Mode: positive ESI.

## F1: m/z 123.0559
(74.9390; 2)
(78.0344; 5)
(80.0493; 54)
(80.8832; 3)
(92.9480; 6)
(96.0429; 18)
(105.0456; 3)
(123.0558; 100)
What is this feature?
[M+H]+ of C6H6N2O, probably Nicotinamide, NC(=O)c1cccnc1. (p = 0.88). RT 4.4 min.
Assigned peaks: 78.0344 C5H4N+; 80.0493 C5H6N+; 105.0456 C6H5N2+; 123.0558 C6H7N2O+ (precursor)
Possible structures for C6H6N2O [M+H]+ (probability): Nicotinamide, NC(=O)c1cccnc1: 88%; something else: 12%

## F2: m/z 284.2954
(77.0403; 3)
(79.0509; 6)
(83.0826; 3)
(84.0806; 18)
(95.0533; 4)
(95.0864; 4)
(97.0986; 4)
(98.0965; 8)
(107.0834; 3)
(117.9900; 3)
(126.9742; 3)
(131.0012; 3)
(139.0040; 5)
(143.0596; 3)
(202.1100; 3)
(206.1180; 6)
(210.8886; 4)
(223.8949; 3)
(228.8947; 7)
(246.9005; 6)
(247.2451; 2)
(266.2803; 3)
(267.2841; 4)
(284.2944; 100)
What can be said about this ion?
Ion formula C18H38NO+; adduct and structure open. RT 4.7 min.

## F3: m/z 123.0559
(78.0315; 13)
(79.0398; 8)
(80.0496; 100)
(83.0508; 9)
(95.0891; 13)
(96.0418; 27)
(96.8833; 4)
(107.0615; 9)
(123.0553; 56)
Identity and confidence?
[M+H]+ of C6H6N2O, probably Nicotinamide, NC(=O)c1cccnc1. Class: Pyridines and derivatives. A better scan would help confirm this. (p = 0.86). RT 5.0 min.
Assigned peaks: 80.0496 C5H6N+; 123.0553 C6H7N2O+ (precursor)
Possible structures for C6H6N2O [M+H]+ (probability): Nicotinamide, NC(=O)c1cccnc1: 86%; something else: 14%

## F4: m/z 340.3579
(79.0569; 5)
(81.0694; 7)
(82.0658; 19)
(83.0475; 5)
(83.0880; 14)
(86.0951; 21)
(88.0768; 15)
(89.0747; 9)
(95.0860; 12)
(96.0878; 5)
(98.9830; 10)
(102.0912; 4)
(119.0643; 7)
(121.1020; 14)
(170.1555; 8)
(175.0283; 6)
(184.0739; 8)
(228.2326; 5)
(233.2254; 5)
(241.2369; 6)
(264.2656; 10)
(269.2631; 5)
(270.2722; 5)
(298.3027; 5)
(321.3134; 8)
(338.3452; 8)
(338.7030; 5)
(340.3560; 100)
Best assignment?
Small ions: 170.1555 C10H20NO+, 121.1020 C9H13+, 95.0860 C7H11+, 88.0768 C4H10NO+, 82.0658 C5H8N+. RT 5.1 min.

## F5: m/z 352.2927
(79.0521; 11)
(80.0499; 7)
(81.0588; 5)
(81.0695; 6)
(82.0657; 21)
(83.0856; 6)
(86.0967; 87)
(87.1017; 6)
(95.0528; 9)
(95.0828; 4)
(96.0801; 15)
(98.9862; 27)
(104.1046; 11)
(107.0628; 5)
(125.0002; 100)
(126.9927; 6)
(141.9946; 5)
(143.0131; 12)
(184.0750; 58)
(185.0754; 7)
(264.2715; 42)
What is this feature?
Small ions: 86.0967 C5H12N+, 83.0856 C6H11+, 82.0657 C5H8N+, 80.0499 C5H6N+. RT 5.1 min.

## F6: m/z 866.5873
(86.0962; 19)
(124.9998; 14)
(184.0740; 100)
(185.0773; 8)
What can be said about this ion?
Tentatively the lipid PC 40:6;O2 (C48H84NO10P, [M+H]+). (p = 0.70). RT 5.1 min.
Assigned peaks: 86.0962 C5H12N+

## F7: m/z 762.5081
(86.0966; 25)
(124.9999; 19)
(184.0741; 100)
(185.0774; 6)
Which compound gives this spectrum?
Best ion formula, uncertain: C41H74NNaO8P+. Class: Glycerophospholipids. (p = 0.78). RT 5.1 min.
Assigned peaks: 86.0966 C5H12N+

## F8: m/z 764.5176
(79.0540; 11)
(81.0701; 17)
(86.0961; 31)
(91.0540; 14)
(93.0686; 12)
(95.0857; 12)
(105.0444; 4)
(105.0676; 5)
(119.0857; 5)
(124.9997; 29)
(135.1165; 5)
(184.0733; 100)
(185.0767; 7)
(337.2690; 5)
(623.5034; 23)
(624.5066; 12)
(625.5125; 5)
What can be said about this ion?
Best ion formula, uncertain: C43H75NO8P+. (p = 0.76). RT 5.4 min.
Assigned peaks: 79.0540 C6H7+; 81.0701 C6H9+; 86.0961 C5H12N+; 91.0540 C7H7+; 93.0686 C7H9+; 95.0857 C7H11+; 119.0857 C9H11+; 135.1165 C10H15+

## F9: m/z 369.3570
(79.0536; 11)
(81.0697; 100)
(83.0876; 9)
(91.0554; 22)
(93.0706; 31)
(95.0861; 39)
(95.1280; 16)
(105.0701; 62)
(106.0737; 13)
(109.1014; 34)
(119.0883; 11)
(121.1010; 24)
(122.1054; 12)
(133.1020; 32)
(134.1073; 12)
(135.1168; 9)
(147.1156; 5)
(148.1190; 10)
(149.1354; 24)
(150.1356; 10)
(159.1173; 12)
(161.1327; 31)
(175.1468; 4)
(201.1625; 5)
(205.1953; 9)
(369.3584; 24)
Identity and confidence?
Small ions: 161.1327 C12H17+, 159.1173 C12H15+, 133.1020 C10H13+, 109.1014 C8H13+, 105.0701 C8H9+, 95.0861 C7H11+, 93.0706 C7H9+, 91.0554 C7H7+. RT 5.5 min.

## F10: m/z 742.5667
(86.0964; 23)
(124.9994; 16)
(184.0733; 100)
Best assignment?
Probably PC O-34:3, C42H80NO7P, as [M+H]+. (p = 0.87). RT 5.8 min.
Assigned peaks: 86.0964 C5H12N+

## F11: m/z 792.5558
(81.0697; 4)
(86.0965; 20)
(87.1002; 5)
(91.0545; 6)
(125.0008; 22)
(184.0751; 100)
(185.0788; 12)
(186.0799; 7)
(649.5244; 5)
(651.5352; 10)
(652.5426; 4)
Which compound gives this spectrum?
Ion formula C45H79NO8P+; adduct and structure open. A better scan would help confirm this. (p = 0.96). RT 6.1 min.
Assigned peaks: 81.0697 C6H9+; 86.0965 C5H12N+; 91.0545 C7H7+; 649.5244 C43H69O4+; 651.5352 C43H71O4+; 652.5426 C39H75NO4P+

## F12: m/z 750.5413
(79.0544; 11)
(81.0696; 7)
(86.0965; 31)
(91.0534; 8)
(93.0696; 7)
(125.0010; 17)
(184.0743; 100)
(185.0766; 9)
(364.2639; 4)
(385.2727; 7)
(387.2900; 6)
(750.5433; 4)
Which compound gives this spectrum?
Best ion formula, uncertain: C43H77NO7P+. RT 7.1 min.
Assigned peaks: 79.0544 C6H7+; 81.0696 C6H9+; 86.0965 C5H12N+; 91.0534 C7H7+; 93.0696 C7H9+; 387.2900 C25H39O3+; 750.5433 C43H77NO7P+ (precursor)

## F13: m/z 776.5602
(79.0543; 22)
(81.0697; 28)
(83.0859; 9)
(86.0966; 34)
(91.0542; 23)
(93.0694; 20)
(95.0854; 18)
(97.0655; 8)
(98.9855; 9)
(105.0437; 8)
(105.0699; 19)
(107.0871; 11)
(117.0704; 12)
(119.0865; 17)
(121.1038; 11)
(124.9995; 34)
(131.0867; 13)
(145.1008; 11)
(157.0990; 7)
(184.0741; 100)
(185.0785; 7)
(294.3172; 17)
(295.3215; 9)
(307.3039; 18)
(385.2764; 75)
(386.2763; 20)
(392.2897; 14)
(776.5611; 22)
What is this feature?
Best ion formula, uncertain: C45H79NO7P+. Class: Glycerophospholipids. (p = 0.85). RT 7.5 min.
Assigned peaks: 79.0543 C6H7+; 81.0697 C6H9+; 83.0859 C6H11+; 86.0966 C5H12N+; 91.0542 C7H7+; 93.0694 C7H9+; 95.0854 C7H11+; 97.0655 C6H9O+; 98.9855 H4O4P+; 105.0699 C8H9+; 107.0871 C8H11+; 117.0704 C9H9+; 119.0865 C9H11+; 131.0867 C10H11+; 145.1008 C11H13+; 294.3172 C20H40N+; 385.2764 C25H37O3+; 392.2897 C20H43NO4P+; 776.5611 C45H79NO7P+ (precursor)

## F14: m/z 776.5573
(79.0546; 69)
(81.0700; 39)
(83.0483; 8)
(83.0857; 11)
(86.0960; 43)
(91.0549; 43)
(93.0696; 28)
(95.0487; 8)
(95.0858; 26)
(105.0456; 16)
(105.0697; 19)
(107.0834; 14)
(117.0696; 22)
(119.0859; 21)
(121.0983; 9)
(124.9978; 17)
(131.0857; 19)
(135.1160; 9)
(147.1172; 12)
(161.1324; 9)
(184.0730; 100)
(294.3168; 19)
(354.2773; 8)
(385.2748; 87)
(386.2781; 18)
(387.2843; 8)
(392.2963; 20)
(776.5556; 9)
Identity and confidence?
Best ion formula, uncertain: C45H79NO7P+. (p = 0.85). RT 8.0 min.
Assigned peaks: 79.0546 C6H7+; 81.0700 C6H9+; 83.0483 C5H7O+; 83.0857 C6H11+; 86.0960 C5H12N+; 91.0549 C7H7+; 93.0696 C7H9+; 95.0487 C6H7O+; 95.0858 C7H11+; 105.0697 C8H9+; 117.0696 C9H9+; 119.0859 C9H11+; 131.0857 C10H11+; 135.1160 C10H15+; 147.1172 C11H15+; 161.1324 C12H17+; 294.3168 C20H40N+; 776.5556 C45H79NO7P+ (precursor)

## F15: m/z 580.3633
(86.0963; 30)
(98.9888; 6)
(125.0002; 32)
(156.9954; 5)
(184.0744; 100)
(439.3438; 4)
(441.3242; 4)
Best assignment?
C28H55NO9P+; most likely C28H54NO9P as [M+H]+. No structure assigned. Class: Glycerophospholipids. (p = 0.83). RT 8.8 min.
Assigned peaks: 86.0963 C5H12N+; 439.3438 C26H47O5+; 441.3242 C25H45O6+

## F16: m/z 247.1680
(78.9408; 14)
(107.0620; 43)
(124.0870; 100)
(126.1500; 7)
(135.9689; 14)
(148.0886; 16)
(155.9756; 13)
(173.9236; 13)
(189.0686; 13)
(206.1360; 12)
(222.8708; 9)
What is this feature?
Ion formula C12H19N6+; adduct and structure open. A better scan would help confirm this. (p = 0.96). RT 8.8 min.
Assigned peaks: 107.0620 C6H7N2+; 124.0870 C6H10N3+; 148.0886 C8H10N3+

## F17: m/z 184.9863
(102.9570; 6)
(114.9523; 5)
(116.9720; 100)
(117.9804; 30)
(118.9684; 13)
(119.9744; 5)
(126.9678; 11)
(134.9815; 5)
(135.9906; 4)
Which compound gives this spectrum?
Reads as inorganic or metal-containing ion. A better scan would help confirm this. (p = 0.78). RT 8.8 min.

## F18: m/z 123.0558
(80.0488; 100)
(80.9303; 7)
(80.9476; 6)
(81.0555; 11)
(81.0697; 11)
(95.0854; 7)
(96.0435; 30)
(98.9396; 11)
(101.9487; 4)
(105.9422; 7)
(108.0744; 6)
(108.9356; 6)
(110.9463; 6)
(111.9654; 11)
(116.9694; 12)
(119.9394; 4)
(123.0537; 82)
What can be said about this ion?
Candidate ion formulas, none certain: C6H7N2O+, score 0.30. RT 8.9 min.

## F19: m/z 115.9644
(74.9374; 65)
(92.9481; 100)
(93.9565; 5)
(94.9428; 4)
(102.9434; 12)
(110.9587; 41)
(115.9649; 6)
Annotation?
Reads as inorganic or metal-containing ion. (p = 0.80). RT 9.1 min.

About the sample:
Species: Mus musculus
Instrument: maXis
Health: uninfected control
Material: heart tissue
Data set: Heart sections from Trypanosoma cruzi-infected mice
